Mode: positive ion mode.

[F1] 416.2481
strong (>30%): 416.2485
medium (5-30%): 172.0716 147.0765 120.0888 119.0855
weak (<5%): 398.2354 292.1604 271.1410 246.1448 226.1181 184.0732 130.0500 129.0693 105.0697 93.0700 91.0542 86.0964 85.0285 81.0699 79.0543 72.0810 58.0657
Small ions: 172.0716 C6H10N3O3+, 147.0765 C5H11N2O3+, 130.0500 C5H8NO3+, 129.0693 C10H9+, 119.0855 C9H11+, 105.0697 C8H9+, 93.0700 C7H9+, 91.0542 C7H7+, 86.0964 C5H12N+, 85.0285 C4H5O2+, 81.0699 C6H9+, 79.0543 C6H7+, 72.0810 C4H10N+, 58.0657 C3H8N+. It comes off at 5.7 min.

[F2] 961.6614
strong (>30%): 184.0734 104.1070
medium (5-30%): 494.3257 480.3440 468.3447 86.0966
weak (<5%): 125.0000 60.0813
Small ions: 104.1070 C5H14NO+, 86.0966 C5H12N+. Commonly read as 104.1070 (choline), though other structures fit. It comes off at 6.0 min.

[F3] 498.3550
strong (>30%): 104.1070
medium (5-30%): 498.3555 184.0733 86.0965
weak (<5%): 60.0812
C24H53NO7P+; most likely C24H52NO7P as [M+H]+. No structure assigned. Class: Glycerophospholipids. (p = 0.98). It comes off at 6.0 min.
Peak formulas, by exact mass: m/z 498.3555 precursor; m/z 184.0733 C5H15NO4P+; m/z 104.1070 C5H14NO+; m/z 86.0965 C5H12N+; m/z 60.0812 C3H10N+
Structure candidates for C24H52NO7P [M+H]+, most likely first: 1-O-(1-hydroxyhexadecyl)-glycero-3-phosphocholine, CCCCCCCCCCCCCCCC(O)OCC(O)COP(=O)([O-])OCC[N+](C)(C)C: 0.30; CCCCCCCCCCCCCCC(O)COCC(O)COP(=O)([O-])OCC[N+](C)(C)C (in silico): 0.03; not listed: 0.67

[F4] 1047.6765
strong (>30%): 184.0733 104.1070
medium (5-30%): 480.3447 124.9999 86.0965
Small ions: 104.1070 C5H14NO+, 86.0965 C5H12N+. Commonly read as 104.1070 (choline), though other structures fit. It comes off at 6.1 min.

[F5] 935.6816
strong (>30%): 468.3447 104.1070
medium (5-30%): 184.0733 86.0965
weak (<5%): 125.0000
Small ions: 104.1070 C5H14NO+, 86.0965 C5H12N+. Commonly read as 104.1070 (choline), though other structures fit. It comes off at 6.1 min.

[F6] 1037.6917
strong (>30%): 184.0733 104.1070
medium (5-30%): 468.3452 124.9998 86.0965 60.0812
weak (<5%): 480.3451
Small ions: 104.1070 C5H14NO+, 86.0965 C5H12N+, 60.0812 C3H10N+. Commonly read as 104.1070 (choline), though other structures fit. It comes off at 6.2 min.

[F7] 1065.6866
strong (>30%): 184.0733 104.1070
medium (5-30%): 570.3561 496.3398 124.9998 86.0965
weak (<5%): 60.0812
Likely the lipid LPC 18:1 (C26H52NO7P, [2M+Na]+). Another ion of the same compound would help confirm this. (p = 0.79). It comes off at 6.3 min.
Peak formulas, by exact mass: m/z 104.1070 C5H14NO+; m/z 86.0965 C5H12N+; m/z 60.0812 C3H10N+

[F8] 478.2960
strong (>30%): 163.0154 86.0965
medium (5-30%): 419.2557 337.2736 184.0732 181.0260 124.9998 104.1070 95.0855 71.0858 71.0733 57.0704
Small ions: 104.1070 C5H14NO+, 95.0855 C7H11+, 86.0965 C5H12N+, 71.0858 C5H11+, 57.0704 C4H9+. It comes off at 6.3 min.

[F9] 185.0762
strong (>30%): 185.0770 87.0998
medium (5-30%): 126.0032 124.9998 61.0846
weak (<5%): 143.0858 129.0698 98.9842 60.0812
Composition C5H15NO4P+; not identified further. The selected precursor is its M+1 isotope peak. It comes off at 6.3 min.

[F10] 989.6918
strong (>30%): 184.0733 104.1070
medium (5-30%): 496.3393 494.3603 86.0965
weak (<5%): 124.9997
Small ions: 104.1070 C5H14NO+, 86.0965 C5H12N+. Commonly read as 104.1070 (choline), though other structures fit. It comes off at 6.3 min.

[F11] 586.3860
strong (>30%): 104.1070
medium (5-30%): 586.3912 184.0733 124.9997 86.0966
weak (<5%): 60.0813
Tentatively the lipid LPC 23:4 (C31H56NO7P, [M+H]+). (p = 0.59). It comes off at 6.4 min.
Peak formulas, by exact mass: m/z 586.3912 precursor; m/z 184.0733 C5H15NO4P+; m/z 124.9997 C2H6O4P+; m/z 104.1070 C5H14NO+; m/z 86.0966 C5H12N+; m/z 60.0813 C3H10N+

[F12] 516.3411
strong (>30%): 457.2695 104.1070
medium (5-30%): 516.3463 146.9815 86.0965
C25H52NNaO6P+; most likely C25H52NO6P as [M+Na]+. No structure assigned. Class: Glycerophospholipids. (p = 0.98). It comes off at 6.4 min.
Peak formulas, by exact mass: m/z 516.3463 precursor; m/z 457.2695 C22H43NaO6P+ (loss of C3H9N); m/z 146.9815 C2H5NaO4P+; m/z 104.1070 C5H14NO+; m/z 86.0965 C5H12N+

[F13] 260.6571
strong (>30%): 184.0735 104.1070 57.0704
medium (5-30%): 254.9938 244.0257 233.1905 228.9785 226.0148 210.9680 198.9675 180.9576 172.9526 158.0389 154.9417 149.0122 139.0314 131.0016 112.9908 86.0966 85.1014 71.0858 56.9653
Small ions: 57.0704 C4H9+. It comes off at 6.5 min.

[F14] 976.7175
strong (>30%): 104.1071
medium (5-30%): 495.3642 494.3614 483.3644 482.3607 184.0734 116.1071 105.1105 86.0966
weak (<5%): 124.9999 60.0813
Small ions: 116.1071 C6H14NO+, 104.1071 C5H14NO+, 86.0966 C5H12N+. Commonly read as 104.1071 (choline), though other structures fit. It comes off at 6.5 min.

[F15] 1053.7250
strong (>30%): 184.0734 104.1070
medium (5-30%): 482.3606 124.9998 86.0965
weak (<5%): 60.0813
Small ions: 104.1070 C5H14NO+, 86.0965 C5H12N+. Commonly read as 104.1070 (choline), though other structures fit. It comes off at 6.5 min.

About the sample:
Source given for the study: environmental samples
MS platform: Q Exactive
Study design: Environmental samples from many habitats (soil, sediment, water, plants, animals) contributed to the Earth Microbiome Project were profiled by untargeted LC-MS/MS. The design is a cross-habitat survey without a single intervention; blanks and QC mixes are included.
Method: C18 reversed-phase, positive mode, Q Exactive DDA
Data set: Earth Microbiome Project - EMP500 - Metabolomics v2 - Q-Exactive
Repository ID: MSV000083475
